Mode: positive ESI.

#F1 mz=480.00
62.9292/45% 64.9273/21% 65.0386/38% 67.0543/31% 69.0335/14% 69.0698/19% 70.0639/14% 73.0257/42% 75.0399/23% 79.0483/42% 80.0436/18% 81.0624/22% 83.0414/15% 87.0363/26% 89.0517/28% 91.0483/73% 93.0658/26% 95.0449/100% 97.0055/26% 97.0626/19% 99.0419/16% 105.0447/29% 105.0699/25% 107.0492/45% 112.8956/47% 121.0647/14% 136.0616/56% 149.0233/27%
Likely inorganic or metal-containing ion. A better scan would help confirm this. RT = 191 s

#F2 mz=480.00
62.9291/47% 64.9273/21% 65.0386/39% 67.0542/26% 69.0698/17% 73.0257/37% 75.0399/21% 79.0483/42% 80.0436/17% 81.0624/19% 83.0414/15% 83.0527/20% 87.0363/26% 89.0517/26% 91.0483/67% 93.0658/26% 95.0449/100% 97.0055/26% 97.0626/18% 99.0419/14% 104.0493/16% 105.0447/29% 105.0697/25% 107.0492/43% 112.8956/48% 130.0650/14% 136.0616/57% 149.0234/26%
Likely inorganic or metal-containing ion. A better scan would help confirm this. RT = 191 s

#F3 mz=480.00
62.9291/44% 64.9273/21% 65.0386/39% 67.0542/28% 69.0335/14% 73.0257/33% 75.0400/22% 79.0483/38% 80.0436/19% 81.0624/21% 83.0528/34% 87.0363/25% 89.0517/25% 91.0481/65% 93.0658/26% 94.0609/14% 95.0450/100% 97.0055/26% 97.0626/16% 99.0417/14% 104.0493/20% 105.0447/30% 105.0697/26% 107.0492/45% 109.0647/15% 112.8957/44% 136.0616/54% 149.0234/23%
Likely inorganic or metal-containing ion. A better scan would help confirm this. RT = 190 s

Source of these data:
Organism listed for the study: Water
Material: river water passive sampler extract
Method: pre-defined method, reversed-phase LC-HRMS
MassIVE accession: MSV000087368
